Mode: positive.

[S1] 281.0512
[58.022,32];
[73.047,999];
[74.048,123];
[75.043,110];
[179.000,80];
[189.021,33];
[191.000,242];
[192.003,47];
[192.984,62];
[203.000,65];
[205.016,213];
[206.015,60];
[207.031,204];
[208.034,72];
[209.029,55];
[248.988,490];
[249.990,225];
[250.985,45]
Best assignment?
Likely siloxane background ion. (p = 0.95). RT 540 s.

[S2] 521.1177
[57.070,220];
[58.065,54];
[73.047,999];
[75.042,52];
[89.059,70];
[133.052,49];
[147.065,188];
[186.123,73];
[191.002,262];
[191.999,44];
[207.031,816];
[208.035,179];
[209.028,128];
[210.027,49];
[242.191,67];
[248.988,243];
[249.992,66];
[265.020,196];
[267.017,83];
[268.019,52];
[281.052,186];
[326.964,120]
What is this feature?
Likely siloxane background ion. A better scan would help confirm this. (p = 0.93). RT 542 s.

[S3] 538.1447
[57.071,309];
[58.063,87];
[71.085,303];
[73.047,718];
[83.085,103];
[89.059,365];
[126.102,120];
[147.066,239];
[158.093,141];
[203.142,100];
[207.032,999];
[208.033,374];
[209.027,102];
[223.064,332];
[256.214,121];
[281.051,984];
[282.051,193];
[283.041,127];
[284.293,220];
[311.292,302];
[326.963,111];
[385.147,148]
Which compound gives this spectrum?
Likely siloxane background ion. A better scan would help confirm this. (p = 0.93). RT 543 s.

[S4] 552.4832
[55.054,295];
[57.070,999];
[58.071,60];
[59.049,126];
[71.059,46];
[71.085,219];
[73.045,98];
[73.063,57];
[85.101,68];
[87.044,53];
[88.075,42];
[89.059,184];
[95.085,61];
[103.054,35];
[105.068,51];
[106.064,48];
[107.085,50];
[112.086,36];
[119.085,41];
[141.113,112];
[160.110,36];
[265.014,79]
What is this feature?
Tentatively CCCCCCCCCCCCCCCCCCOCCOCCOCCOCCOCCOCCO or a related isomer (C30H62O7, [M+NH4]+). (p = 0.69). RT 552 s.
Candidates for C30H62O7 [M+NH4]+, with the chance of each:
CCCCCCCCCCCCCCCCCCOCCOCCOCCOCCOCCOCCO: 0.69
none of these: 0.31

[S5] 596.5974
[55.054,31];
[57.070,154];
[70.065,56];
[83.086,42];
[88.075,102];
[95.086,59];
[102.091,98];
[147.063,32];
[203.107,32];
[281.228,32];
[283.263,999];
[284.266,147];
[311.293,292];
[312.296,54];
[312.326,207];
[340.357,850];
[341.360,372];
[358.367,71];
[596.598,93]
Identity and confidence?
Tentative composition C38H78NO3+. (p = 0.59). RT 568 s.

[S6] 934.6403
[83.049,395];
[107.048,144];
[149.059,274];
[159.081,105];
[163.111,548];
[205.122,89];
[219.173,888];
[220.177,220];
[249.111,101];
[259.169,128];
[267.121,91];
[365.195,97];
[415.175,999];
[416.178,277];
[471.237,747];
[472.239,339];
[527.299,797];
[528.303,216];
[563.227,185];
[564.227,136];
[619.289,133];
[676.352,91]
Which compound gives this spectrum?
[M+NH4]+ of C56H84O10, probably CC(C)(C)c1cc(CCC(=O)OCC(CO)(COC(=O)CCc2cc(C(C)(C)C)c(O)c(C(C)(C)C)c2)COC(=O)CCc2cc(C(C)(C)C)c(O)c(C(C)(C)C)c2)cc(C(C)(C)C)c1O. (p = 0.73). RT 569 s.
Candidates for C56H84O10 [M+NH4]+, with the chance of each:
CC(C)(C)c1cc(CCC(=O)OCC(CO)(COC(=O)CCc2cc(C(C)(C)C)c(O)c(C(C)(C)C)c2)COC(=O)CCc2cc(C(C)(C)C)c(O)c(C(C)(C)C)c2)cc(C(C)(C)C)c1O: 0.73
none of these: 0.27

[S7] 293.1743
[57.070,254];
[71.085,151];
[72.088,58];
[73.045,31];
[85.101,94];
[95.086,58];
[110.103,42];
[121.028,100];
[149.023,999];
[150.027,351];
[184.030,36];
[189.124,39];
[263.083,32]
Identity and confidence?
Tentatively 2-nonoxycarbonylbenzoic acid, CCCCCCCCCOC(=O)c1ccccc1C(=O)O or a related isomer (C17H24O4, [M+H]+). Class: Benzene and substituted derivatives. (p = 0.51). RT 571 s.
Candidates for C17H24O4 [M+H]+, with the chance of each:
monoisononyl phthalate, CC(C)CCCCCCOC(=O)c1ccccc1C(=O)O: 0.18
2-nonoxycarbonylbenzoic acid, CCCCCCCCCOC(=O)c1ccccc1C(=O)O: 0.17
none of these: 0.65

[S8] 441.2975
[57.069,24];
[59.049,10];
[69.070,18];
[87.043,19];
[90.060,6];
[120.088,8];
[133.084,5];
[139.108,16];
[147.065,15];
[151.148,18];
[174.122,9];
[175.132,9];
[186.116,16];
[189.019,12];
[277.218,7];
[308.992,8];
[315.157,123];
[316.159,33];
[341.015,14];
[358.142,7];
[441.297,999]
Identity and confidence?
Ion C26H42NaO4+, likely [M+Na]+ of C26H42O4; structure open. Class: Benzene and substituted derivatives. (p = 0.71). RT 582 s.
Candidates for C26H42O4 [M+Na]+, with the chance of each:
Diisononyl phthalate, CC(C)CCCCCCOC(=O)c1ccccc1C(=O)OCCCCCCC(C)C: 0.30
Bis(3,5,5-trimethylhexyl) phthalate, CC(CCOC(=O)c1ccccc1C(=O)OCCC(C)CC(C)(C)C)CC(C)(C)C: 0.03
bis(4,5,5-trimethylhexyl) benzene-1,2-dicarboxylate, CC(CCCOC(=O)c1ccccc1C(=O)OCCCC(C)C(C)(C)C)C(C)(C)C: 0.03
none of these: 0.64

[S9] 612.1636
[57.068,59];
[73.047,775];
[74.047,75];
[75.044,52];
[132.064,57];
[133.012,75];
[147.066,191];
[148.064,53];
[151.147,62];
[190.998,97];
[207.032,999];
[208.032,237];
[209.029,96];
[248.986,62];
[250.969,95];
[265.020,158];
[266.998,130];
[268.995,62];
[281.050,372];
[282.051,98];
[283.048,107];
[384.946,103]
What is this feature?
Likely siloxane background ion. A better scan would help confirm this. (p = 0.93). RT 590 s.

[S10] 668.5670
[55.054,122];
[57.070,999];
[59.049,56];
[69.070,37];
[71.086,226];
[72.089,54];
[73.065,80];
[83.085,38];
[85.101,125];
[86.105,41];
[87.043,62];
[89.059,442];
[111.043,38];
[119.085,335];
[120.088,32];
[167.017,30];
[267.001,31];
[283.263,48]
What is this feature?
Tentative composition C36H78NO9+. A better scan would help confirm this. (p = 0.69). RT 594 s.
Candidates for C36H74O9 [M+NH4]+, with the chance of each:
CCCCCCCCCCOCCOCCOCCOCCOCCOCCOCCOCCOCCCCCCCCCC: 0.23
CCCCCCCCCCCCCOCCOCCOCCOCCOCCOCCOCCOCCOCCCCCCC: 0.04
CCCCCCCCCCCCCCCOCCOCCOCCOCCOCCOCCOCCOCCOCCCCC: 0.03
CCCCCCCCCCCCOCCOCCOCCOCCOCCOCCOCCOCCOCCCCCCCC: 0.03
CCCCCCCCCCCCCCCCOCCOCCOCCOCCOCCOCCOCCOCCOCCCC: 0.03
none of these: 0.64

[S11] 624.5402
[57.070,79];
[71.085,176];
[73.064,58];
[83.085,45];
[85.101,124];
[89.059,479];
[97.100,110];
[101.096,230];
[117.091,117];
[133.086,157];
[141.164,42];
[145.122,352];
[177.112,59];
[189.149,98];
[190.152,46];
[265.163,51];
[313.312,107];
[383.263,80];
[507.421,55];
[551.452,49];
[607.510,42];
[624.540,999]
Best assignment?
Ion C34H74NO8+, likely [M+NH4]+ of C34H70O8; structure open. (p = 0.74). RT 599 s.
Candidates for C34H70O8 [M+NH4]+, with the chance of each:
CCCCCCCCCCOCCOCCOCCOCCOCCOCCOCCOCCCCCCCCCC: 0.29
CCCCCCCCCCCCCCCCOCCOCCOCCOCCOCCOCCOCCOCCCC: 0.23
CCCCCCCCCCCCOCCOCCOCCOCCOCCOCCOCCOCCCCCCCC: 0.05
none of these: 0.43

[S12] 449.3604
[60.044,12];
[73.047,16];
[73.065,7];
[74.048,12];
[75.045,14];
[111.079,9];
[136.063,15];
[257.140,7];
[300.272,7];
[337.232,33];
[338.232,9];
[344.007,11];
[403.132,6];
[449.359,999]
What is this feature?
The ion is C26H50NaO4+. This ion alone may not settle the call. RT 611 s.

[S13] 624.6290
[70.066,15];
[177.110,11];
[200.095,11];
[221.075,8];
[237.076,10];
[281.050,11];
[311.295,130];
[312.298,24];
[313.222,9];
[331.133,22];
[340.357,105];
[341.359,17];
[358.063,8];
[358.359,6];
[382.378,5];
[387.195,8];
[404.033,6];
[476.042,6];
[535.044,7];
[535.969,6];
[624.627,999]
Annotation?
The ion is C40H82NO3+. A better scan would help confirm this. (p = 0.93). RT 615 s.
Candidates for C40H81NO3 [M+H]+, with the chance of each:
2-[2-hydroxyethyl(octadecyl)amino]ethyl octadecanoate, CCCCCCCCCCCCCCCCCCN(CCO)CCOC(=O)CCCCCCCCCCCCCCCCC: 0.16
none of these: 0.84

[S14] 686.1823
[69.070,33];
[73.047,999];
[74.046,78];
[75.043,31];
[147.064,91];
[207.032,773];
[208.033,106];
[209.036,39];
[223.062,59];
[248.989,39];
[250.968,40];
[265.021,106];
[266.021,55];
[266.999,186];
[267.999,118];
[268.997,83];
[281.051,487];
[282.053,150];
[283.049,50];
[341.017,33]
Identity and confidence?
Likely siloxane background ion. (p = 0.95). RT 625 s.

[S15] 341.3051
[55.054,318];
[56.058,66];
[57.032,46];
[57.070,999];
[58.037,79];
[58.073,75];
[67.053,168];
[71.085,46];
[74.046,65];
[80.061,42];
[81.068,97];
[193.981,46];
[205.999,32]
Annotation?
The ion is C21H41O3+. A better scan would help confirm this. (p = 0.97). RT 636 s.
Candidates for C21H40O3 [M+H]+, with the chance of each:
Glycidyl stearate, CCCCCCCCCCCCCCCCCC(=O)OCC1CO1: 0.07
none of these: 0.93

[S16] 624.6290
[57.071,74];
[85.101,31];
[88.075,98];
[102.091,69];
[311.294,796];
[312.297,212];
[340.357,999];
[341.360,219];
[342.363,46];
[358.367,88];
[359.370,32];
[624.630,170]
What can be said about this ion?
[M+H]+ of C40H81NO3; probably 2-[2-hydroxyethyl(octadecyl)amino]ethyl octadecanoate, CCCCCCCCCCCCCCCCCCN(CCO)CCOC(=O)CCCCCCCCCCCCCCCCC or a near isomer. Class: Fatty Acyls. (p = 0.71). RT 638 s.
Candidates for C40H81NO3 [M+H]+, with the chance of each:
2-[2-hydroxyethyl(octadecyl)amino]ethyl octadecanoate, CCCCCCCCCCCCCCCCCCN(CCO)CCOC(=O)CCCCCCCCCCCCCCCCC: 0.71
none of these: 0.29

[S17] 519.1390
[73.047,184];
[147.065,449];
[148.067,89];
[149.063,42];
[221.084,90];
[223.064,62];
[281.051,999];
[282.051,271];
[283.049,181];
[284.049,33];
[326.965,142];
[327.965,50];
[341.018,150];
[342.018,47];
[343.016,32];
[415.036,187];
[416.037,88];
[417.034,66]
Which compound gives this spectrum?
Likely siloxane background ion. (p = 0.95). RT 643 s.

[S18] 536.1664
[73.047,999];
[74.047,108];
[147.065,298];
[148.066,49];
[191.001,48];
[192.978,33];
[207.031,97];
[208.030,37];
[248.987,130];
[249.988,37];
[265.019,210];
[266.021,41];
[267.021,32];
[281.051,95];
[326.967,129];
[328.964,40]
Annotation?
Likely siloxane background ion. (p = 0.95). RT 659 s.

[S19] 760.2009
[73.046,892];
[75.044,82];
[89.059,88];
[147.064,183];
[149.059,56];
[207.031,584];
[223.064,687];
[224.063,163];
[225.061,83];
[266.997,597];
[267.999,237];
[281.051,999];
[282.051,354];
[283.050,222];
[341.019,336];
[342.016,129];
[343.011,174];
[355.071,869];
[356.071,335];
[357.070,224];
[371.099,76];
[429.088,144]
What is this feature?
Fragments with one fitting formula: 89.059 C4H9O2+, 75.044 C3H7O2+. Formula: undetermined. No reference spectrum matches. RT 668 s.

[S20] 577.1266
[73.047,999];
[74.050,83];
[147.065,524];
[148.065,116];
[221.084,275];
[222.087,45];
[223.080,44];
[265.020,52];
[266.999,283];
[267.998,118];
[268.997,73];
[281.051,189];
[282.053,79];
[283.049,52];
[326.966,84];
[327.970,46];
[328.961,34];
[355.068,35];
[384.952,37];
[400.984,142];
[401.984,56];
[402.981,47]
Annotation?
Likely siloxane background ion. (p = 0.95). RT 699 s.

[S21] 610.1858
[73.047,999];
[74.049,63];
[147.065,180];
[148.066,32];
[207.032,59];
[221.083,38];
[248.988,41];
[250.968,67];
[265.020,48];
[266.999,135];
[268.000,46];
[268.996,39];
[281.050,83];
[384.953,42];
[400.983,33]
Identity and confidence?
Likely siloxane background ion. (p = 0.95). RT 706 s.

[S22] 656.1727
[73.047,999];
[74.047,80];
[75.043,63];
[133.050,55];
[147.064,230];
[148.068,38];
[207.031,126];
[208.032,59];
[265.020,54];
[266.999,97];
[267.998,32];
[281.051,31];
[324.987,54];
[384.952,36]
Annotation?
Likely siloxane background ion. A better scan would help confirm this. (p = 0.93). RT 714 s.

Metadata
Instrument: 6545 Q-TOF LC/MS
Study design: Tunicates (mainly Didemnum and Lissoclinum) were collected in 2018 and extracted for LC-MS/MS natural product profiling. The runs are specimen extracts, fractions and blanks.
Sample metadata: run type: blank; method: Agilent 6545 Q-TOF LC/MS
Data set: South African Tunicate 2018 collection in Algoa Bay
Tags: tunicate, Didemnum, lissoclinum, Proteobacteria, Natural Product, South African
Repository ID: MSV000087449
